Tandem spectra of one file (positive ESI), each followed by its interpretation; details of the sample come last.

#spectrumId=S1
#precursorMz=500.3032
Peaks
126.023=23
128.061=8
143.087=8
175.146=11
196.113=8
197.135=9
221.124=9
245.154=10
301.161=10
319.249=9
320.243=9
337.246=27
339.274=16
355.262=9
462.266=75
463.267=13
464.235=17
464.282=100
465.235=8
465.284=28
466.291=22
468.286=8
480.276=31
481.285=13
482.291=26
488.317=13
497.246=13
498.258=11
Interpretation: Best ion formula, uncertain: C26H46NO6S+. RT 269 s.

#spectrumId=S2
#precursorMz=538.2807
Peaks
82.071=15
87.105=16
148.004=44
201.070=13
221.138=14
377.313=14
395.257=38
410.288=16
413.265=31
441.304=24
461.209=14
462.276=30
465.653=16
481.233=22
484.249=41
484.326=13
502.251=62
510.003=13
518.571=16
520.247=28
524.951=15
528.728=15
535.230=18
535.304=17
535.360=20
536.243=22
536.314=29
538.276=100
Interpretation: Best ion formula, uncertain: C26H45NNaO7S+. Confidence 0.86. RT 270 s.
Peaks:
- m/z 441.304 C25H45O4S+ loss of CNNaO3
- m/z 538.276 C26H45NNaO7S+ (precursor)

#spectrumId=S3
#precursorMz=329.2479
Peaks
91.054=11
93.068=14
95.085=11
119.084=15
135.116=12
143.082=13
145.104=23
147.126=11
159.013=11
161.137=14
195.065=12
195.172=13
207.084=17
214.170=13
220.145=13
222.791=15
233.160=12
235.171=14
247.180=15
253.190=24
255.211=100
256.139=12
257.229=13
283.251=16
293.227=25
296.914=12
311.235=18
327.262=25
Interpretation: Neutral losses: H2O to 311.235, 2 H2O to 293.227. Formula candidates: C22H33O2+, score 0.84. The first would be C22H32O2 as [M+H]+. Under C22H33O2+: fragments: 311.235 C22H31O+, 293.227 C22H29+, 257.229 C19H29+, 255.211 C19H27+, 235.171 C15H23O2+, 135.116 C10H15+, 119.084 C9H11+, 95.085 C7H11+, 93.068 C7H9+, 91.054 C7H7+. RT 356 s.

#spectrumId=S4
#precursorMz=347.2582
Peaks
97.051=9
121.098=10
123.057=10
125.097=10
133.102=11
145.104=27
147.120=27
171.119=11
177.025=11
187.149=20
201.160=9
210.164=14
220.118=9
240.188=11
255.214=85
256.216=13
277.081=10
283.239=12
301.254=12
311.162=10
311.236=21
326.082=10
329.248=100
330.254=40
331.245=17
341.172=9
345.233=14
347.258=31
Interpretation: Ion formula C22H35O3+; adduct and structure open. RT 356 s.

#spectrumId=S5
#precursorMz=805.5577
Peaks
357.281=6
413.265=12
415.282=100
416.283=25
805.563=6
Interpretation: Best ion formula, uncertain: C48H78NaO8+. Confidence 0.64. RT 369 s.
Ranked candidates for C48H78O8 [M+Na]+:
- CC(CCC(=O)OC1CCC2(C)C(C1)CC(O)C1C2CC(O)C2(C)C(C(C)CCC(=O)O)CCC12)C1CCC2C3CCC4CC(O)CCC4(C)C3CC(O)C12C 13%
- CC(CCC(=O)OC1CCC2(C)C(C1)CC(O)C1C2CC(O)C2(C)C(C(C)CCC(=O)O)CCC12)C1CCC2C3C(O)CC4CC(O)CCC4(C)C3CCC12C 11%
- none of these 76%
Peaks:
- m/z 357.281 C24H37O2+
- m/z 805.563 C48H78NaO8+ (precursor)

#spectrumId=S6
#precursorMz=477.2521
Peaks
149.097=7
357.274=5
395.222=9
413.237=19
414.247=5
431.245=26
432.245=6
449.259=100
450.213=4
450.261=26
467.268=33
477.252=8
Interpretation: Neutral losses: CO to 449.259, CH2O2 to 431.245, CH2O2 + H2O to 413.237. RT 398 s.

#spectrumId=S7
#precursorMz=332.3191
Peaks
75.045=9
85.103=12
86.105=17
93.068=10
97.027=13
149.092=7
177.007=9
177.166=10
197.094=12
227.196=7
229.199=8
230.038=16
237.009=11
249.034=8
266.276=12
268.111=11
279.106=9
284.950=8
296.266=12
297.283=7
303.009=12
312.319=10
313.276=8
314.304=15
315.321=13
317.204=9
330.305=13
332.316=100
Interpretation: Best ion formula, uncertain: C19H42NO3+. A better scan would help confirm this. Some main peaks are unassigned, so the spectrum may be mixed. RT 423 s.

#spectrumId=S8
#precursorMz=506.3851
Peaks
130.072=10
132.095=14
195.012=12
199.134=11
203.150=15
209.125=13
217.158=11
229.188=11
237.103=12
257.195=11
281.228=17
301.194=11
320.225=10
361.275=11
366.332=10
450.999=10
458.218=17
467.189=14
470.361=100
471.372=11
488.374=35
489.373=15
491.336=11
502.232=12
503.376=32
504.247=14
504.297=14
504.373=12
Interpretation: Best ion formula, uncertain: C30H52NO5+. RT 426 s.

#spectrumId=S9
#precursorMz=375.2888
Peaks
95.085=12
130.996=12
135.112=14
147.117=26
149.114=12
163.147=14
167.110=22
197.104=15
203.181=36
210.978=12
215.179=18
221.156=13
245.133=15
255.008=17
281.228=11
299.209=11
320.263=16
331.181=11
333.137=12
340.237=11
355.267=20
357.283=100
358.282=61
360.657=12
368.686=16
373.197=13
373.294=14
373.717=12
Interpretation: Best ion formula, uncertain: C24H39O3+. Some main peaks are unassigned, so the spectrum may be mixed. RT 452 s.

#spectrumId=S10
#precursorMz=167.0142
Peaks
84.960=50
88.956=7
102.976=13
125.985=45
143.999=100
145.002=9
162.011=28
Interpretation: Reads as inorganic or metal-containing ion. A better scan would help confirm this. Confidence 0.70. RT 468 s.

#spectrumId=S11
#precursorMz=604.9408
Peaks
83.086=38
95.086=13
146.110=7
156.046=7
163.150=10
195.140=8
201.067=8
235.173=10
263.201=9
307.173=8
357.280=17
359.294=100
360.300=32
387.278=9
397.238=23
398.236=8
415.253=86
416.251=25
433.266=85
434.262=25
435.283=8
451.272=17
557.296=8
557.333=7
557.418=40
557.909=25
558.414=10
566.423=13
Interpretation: By mass alone: 95.086 C7H11+, 83.086 C6H11+. RT 484 s.

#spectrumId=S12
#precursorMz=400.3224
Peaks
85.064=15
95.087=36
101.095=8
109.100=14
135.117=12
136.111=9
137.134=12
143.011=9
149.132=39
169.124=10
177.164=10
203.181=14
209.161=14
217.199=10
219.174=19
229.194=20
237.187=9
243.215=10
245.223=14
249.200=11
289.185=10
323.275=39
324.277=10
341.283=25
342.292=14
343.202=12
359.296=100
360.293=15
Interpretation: Best ion formula, uncertain: C26H42NO2+. This ion alone may not settle the call. Confidence 0.69. RT 491 s.
Peaks:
- m/z 85.064 C5H9O+
- m/z 95.087 C7H11+
- m/z 101.095 C6H13O+
- m/z 109.100 C8H13+
- m/z 135.117 C10H15+
- m/z 136.111 C9H14N+
- m/z 137.134 C10H17+
- m/z 149.132 C11H17+
- m/z 169.124 C10H17O2+
- m/z 177.164 C13H21+
- m/z 203.181 C15H23+ loss of C11H19NO2
- m/z 219.174 C15H23O+ loss of C11H19NO
- m/z 229.194 C17H25+ loss of C9H17NO2
- m/z 237.187 C15H25O2+ loss of C11H17N
- m/z 323.275 C24H35+ loss of C2H7NO2
- m/z 341.283 C24H37O+ loss of C2H5NO
- m/z 359.296 C24H39O2+ loss of C2H3N
- m/z 360.293 C23H38NO2+ loss of C3H4

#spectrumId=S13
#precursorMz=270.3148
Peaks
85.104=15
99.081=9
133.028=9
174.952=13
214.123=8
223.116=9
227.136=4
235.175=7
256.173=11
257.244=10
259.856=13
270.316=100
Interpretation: Best ion formula, uncertain: C18H40N+. A better scan would help confirm this. RT 514 s.

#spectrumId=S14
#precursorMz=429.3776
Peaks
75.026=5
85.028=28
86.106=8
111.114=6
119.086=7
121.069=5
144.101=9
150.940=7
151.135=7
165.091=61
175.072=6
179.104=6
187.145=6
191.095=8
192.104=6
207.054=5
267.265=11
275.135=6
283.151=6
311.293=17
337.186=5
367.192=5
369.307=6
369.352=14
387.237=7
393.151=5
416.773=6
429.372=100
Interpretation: Best ion formula, uncertain: C29H49O2+. A better scan would help confirm this. Confidence 0.80. RT 529 s.
Peaks:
- m/z 85.028 C4H5O2+
- m/z 119.086 C9H11+
- m/z 165.091 C10H13O2+
- m/z 311.293 C20H39O2+ loss of C9H10
- m/z 369.352 C27H45+ loss of C2H4O2
- m/z 429.372 C29H49O2+ (precursor)

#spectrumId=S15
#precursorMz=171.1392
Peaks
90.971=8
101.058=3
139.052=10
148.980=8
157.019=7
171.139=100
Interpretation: Best ion formula, uncertain: C10H19O2+. May be an in-source fragment. RT 597 s.

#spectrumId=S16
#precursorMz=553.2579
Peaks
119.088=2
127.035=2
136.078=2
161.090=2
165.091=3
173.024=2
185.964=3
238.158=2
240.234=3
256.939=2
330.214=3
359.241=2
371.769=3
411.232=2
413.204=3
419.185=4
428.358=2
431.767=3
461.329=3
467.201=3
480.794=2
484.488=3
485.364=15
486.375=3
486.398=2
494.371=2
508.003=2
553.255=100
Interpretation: Best ion formula, uncertain: C33H38NaO6+. This ion alone may not settle the call. RT 603 s.

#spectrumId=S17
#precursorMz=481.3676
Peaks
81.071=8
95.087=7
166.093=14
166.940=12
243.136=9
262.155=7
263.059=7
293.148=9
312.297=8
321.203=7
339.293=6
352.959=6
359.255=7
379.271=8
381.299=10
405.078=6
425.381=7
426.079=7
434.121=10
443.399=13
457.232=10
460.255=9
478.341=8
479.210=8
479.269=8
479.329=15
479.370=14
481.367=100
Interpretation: Ion formula C32H49O3+; adduct and structure open. This ion alone may not settle the call. RT 642 s.

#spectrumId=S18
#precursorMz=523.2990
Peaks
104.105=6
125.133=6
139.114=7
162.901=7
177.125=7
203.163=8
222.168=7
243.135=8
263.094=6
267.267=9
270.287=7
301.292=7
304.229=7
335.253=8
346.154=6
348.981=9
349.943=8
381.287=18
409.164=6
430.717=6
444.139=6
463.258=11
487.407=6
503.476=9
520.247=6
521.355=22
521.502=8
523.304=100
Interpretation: By mass alone: 125.133 C9H17+, 104.105 C5H14NO+. Commonly read as 104.105 (choline), though other structures fit. RT 645 s.

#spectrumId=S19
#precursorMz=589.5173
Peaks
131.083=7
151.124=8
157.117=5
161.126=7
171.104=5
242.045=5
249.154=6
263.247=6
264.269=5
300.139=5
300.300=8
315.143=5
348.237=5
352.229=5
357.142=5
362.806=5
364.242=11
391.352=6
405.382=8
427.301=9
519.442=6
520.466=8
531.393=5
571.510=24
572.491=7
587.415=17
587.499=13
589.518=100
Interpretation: Neutral losses: NH3 to 572.491, H2O to 571.510. By mass alone: 151.124 C9H15N2+. RT 654 s.

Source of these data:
Source: Mus musculus
Mass spectrometer: maXis
Sample: extract: ethanol-water (9:1); antibiotics: none; time: 6 months; treatment: high-fat diet; method: reverse phase C18, ESI positive, maXis Impact HD; health: FVB NASH driven HCC, CD8ko; genotype: Cd8a knockout; strain: B6; material: feces
Dataset: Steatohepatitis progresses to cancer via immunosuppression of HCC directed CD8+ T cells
